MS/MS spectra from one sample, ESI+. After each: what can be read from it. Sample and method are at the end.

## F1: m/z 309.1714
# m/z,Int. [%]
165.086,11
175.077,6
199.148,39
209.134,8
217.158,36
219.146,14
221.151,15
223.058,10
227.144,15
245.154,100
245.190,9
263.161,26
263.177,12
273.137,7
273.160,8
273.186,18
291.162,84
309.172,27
Likely formula C17H24O5 ([M+H]+, ion C17H25O5+). This scan alone may not settle the call. Estimated probability 0.75. Retention 15.6 min.
Peak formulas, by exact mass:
  309.172 C17H25O5+ precursor
  291.162 C17H23O4+
  245.154 C16H21O2+
  227.144 C16H19O+
  217.158 C15H21O+
  209.134 C16H17+
  199.148 C15H19+
  175.077 C11H11O2+

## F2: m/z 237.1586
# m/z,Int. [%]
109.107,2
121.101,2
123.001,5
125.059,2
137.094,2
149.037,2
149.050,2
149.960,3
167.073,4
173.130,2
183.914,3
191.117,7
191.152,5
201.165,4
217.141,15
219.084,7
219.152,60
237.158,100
Ion formula probably C13H21N2O2+. Estimated probability 0.56. Retention 15.7 min.
Peak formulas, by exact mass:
  237.158 C13H21N2O2+ precursor
  219.152 C13H19N2O+
  191.117 C11H15N2O+

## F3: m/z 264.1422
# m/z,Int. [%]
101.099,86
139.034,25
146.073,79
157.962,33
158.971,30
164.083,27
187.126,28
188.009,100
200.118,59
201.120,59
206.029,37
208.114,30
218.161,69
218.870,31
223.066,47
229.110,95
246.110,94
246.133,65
Neutral losses: H2O to 246.133. No formula scored well. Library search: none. Retention 15.7 min.

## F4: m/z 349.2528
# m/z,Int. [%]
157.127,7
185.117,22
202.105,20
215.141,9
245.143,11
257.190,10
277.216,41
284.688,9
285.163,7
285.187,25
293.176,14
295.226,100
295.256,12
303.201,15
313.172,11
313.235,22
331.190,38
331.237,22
Neutral losses: 2 H2O to 313.235. No formula scored well. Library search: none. Retention 15.7 min.

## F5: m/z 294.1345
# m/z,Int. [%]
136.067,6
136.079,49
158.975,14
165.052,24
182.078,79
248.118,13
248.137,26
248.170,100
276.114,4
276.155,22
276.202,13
Composition C15H20NO5+; not identified further. This scan alone may not settle the call. Much of the strong signal is not assigned to this ion. Retention 15.7 min.

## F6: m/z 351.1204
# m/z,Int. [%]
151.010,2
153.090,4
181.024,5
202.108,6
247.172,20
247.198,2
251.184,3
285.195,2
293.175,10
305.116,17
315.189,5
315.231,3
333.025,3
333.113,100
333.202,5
Neutral losses: H2O to 333.113, CH2O2 to 305.116. Formula candidates: C13H23N2O7S+ 0.10. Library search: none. Retention 15.8 min.

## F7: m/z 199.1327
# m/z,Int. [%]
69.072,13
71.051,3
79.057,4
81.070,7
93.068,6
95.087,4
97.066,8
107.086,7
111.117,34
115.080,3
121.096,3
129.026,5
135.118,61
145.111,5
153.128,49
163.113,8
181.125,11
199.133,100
Likely formula C11H18O3 ([M+H]+, ion C11H19O3+). Estimated probability 0.89. Retention 15.8 min.
Peak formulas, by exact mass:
  199.133 C11H19O3+ precursor
  163.113 C11H15O+
  153.128 C10H17O+
  135.118 C10H15+
  111.117 C8H15+
  107.086 C8H11+
  97.066 C6H9O+
  95.087 C7H11+
  81.070 C6H9+
  71.051 C4H7O+

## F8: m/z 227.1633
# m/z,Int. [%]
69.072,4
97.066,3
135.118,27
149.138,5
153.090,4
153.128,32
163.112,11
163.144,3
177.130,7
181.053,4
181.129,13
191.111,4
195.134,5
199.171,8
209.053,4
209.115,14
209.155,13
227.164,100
Ion formula probably C13H23O3+. Estimated probability 0.83. Retention 15.8 min.
Peak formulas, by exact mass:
  227.164 C13H23O3+ precursor
  209.155 C13H21O2+
  199.171 C12H23O2+
  163.112 C11H15O+
  153.128 C10H17O+
  135.118 C10H15+
  97.066 C6H9O+
  69.072 C5H9+

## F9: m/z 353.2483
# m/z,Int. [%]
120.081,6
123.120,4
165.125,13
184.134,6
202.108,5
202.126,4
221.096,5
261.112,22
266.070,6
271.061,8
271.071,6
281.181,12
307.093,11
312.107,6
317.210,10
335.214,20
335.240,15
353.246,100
Neutral losses: H2O to 335.240. No formula scored well. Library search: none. Retention 15.9 min.

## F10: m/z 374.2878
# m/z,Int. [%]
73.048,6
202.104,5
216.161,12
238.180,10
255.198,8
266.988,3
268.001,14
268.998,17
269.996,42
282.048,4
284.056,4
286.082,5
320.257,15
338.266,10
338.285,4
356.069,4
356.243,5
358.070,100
Ion formula probably C20H40NO5+. This ion alone may not settle the call. Much of the strong signal is not assigned to this ion. Retention 15.9 min.

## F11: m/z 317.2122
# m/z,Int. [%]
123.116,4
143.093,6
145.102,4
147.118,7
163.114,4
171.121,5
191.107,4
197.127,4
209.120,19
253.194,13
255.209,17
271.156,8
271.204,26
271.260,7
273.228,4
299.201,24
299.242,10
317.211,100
Likely formula C20H28O3 ([M+H]+, ion C20H29O3+). Estimated probability 0.73. Retention 15.9 min.
Peak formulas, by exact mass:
  317.211 C20H29O3+ precursor
  299.201 C20H27O2+
  271.204 C19H27O+
  253.194 C19H25+
  209.120 C12H17O3+
  191.107 C12H15O2+
  147.118 C11H15+
  145.102 C11H13+
  123.116 C9H15+

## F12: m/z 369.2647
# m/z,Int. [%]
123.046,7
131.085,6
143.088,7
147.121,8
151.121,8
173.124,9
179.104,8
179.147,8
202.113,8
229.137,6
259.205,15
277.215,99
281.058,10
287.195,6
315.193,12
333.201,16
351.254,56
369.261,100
Likely formula C21H36O5 ([M+H]+, ion C21H37O5+). Likely class: Fatty Acyls. Estimated probability 0.82. Retention 15.9 min.
Peak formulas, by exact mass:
  369.261 C21H37O5+ precursor
  351.254 C21H35O4+
  277.215 C18H29O2+
  259.205 C18H27O+
  131.085 C10H11+
  123.046 C7H7O2+

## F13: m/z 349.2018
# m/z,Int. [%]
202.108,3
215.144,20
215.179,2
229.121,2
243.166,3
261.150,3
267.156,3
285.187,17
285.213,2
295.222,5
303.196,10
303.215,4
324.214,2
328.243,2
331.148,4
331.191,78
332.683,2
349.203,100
Likely formula C20H28O5 ([M+H]+, ion C20H29O5+). Estimated probability 0.82. Retention 15.9 min.
Peak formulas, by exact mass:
  349.203 C20H29O5+ precursor
  331.191 C20H27O4+
  303.196 C19H27O3+
  285.187 C19H25O2+
  215.144 C15H19O+

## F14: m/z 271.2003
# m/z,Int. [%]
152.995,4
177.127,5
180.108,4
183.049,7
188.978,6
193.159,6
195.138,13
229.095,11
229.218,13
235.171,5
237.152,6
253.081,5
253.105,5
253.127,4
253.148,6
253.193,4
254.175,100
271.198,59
Neutral losses: NH3 to 254.175. Formula candidates: C14H27N2O3+ 0.85. Top candidate: [M+H]+ of C14H26N2O3. If C14H27N2O3+: fragment formulas: 254.175 C14H24NO3+, 253.193 C14H25N2O2+, 195.138 C12H19O2+, 193.159 C13H21O+, 177.127 C12H17O+. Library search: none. Retention 16.0 min.

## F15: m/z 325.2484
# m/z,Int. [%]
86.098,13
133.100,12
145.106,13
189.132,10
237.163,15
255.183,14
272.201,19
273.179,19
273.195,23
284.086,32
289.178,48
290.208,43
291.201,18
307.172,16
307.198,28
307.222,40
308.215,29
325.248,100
Ion formula probably C18H33N2O3+. This scan alone may not settle the call. Retention 16.0 min.

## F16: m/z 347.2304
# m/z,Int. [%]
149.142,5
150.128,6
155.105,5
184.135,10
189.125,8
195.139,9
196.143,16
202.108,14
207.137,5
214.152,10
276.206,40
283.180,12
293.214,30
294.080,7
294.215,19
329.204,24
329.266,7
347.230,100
Ion formula probably C18H32N2NaO3+. This ion alone may not settle the call. Estimated probability 0.77. Retention 16.0 min.
Peak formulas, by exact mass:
  347.230 C18H32N2NaO3+ precursor
  293.214 C18H29O3+
  195.139 C12H19O2+
  184.135 C10H18NO2+
  155.105 C7H16NaO2+
  150.128 C10H16N+

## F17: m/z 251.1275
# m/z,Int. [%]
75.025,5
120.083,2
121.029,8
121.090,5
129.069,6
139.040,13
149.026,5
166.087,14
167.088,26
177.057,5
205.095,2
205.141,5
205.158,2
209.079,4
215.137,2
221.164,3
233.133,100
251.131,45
Ion formula probably C12H20NaO4+. This ion alone may not settle the call. Much of the strong signal is not assigned to this ion. Retention 16.0 min.

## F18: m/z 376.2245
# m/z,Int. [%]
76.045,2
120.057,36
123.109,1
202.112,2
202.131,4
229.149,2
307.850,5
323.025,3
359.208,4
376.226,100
Ion formula probably C21H26N7+. Estimated probability 0.51. Retention 16.0 min.
Peak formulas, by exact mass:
  376.226 C21H26N7+ precursor
  120.057 C6H6N3+
Candidates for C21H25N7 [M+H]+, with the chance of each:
  CCNC(=NCc1nnc2ccccn12)NCCCc1c[nH]c2ccccc12: 20%
  other: 80%

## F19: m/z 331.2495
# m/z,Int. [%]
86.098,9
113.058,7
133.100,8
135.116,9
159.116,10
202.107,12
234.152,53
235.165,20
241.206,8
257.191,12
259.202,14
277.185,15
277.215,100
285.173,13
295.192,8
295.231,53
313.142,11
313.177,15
Ion formula probably C18H35O5+. This scan alone may not settle the call. Retention 16.1 min.

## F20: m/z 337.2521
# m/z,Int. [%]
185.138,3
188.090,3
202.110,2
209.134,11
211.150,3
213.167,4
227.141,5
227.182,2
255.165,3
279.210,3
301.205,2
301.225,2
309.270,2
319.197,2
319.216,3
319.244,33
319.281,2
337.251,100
Ion formula probably C24H33O+. Estimated probability 0.52. Retention 16.1 min.
Peak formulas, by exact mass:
  337.251 C24H33O+ precursor
  319.244 C24H31+
  279.210 C21H27+
  227.182 C17H23+
  211.150 C16H19+
  209.134 C16H17+

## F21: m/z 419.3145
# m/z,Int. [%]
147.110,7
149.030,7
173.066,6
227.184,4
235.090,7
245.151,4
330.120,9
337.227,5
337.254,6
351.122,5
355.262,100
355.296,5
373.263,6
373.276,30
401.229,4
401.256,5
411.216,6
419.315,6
Ion formula probably C26H43O4+. Estimated probability 0.69. Retention 16.1 min.
Peak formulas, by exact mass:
  419.315 C26H43O4+ precursor
  373.276 C24H37O3+
  355.262 C24H35O2+
  337.254 C24H33O+

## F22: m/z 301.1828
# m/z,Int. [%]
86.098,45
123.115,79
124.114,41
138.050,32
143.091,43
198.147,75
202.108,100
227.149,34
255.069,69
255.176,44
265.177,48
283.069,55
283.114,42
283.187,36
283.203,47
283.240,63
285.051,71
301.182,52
Fragments with one fitting formula: 124.114 C8H14N+, 86.098 C5H12N+. Commonly read as 86.098 (leucine or isoleucine immonium), though other structures fit. No formula scored well. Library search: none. Retention 16.2 min.

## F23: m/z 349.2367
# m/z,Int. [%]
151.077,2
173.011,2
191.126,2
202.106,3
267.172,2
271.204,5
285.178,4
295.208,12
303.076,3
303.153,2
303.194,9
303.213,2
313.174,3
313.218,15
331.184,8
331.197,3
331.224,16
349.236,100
Likely formula C21H32O4 ([M+H]+, ion C21H33O4+). Retention 16.2 min.

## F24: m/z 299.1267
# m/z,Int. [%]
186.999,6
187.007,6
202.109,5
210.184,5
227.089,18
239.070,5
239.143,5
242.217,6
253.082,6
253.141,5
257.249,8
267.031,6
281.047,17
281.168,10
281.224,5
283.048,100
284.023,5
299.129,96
Ion formula probably C16H20NaO4+. This ion alone may not settle the call. Retention 16.2 min.

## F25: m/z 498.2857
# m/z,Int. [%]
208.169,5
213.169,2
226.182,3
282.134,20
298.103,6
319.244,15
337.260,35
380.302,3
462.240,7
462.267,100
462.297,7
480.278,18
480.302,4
Likely formula C26H43NO6S ([M+H]+, ion C26H44NO6S+). Estimated probability 0.79. Retention 16.3 min.
Peak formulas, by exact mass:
  480.278 C26H42NO5S+
  462.267 C26H40NO4S+
  282.134 C14H20NO5+
  208.169 C13H22NO+

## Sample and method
Instrument: TripleTOF 5600
Run type: pooled QC
Method: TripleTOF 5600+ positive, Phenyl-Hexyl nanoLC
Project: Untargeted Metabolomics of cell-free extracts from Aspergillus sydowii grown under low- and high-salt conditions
Keywords: untargeted metabolomics, exometabolome, aspergillus
